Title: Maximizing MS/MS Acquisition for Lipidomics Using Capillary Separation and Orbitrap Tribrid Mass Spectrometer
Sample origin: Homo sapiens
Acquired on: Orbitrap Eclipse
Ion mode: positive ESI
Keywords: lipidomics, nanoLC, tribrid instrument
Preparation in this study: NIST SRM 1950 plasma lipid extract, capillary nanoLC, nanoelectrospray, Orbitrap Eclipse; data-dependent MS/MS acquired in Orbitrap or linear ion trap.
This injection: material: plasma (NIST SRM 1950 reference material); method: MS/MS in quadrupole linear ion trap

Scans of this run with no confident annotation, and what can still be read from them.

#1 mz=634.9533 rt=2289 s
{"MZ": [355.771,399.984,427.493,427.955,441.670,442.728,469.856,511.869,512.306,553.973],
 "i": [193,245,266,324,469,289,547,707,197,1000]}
Reads as inorganic or metal-containing ion. Confidence 0.65.

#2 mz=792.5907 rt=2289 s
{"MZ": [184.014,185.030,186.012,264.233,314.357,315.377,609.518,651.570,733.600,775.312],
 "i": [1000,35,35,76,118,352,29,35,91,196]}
Tentatively the lipid PC 38:4 (C46H84NO8P, [M+H-H2O]+). Confidence 0.57.

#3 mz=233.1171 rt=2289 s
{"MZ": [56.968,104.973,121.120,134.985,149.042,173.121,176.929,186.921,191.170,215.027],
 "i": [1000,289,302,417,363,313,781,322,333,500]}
No confident formula. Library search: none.

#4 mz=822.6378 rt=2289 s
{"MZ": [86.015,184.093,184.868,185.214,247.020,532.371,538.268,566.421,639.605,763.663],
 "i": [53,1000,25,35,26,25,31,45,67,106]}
Ion formula probably C48H89NO7P+. A better scan would help confirm this.

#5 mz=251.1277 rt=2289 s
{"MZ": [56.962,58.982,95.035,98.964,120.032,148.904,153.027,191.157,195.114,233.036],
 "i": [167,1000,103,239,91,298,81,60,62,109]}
Ion formula probably C14H19O4+. This spectrum alone may not be enough to confirm it. Much of the strong signal is not assigned to this ion.

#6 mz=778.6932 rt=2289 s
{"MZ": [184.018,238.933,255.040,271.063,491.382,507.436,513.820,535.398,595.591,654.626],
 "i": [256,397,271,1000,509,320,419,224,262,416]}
Ion formula probably C48H92NO6+. Much of the strong signal is not assigned to this ion.

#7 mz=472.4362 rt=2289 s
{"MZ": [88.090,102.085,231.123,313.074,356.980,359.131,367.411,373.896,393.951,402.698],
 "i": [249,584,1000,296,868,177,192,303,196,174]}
Ion formula probably C28H58NO4+. A better scan would help confirm this. Much of the strong signal is not assigned to this ion.

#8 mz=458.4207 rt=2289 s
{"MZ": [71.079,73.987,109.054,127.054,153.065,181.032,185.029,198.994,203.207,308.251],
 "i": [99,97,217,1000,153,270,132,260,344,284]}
Ion formula probably C27H56NO4+. Much of the strong signal is not assigned to this ion.
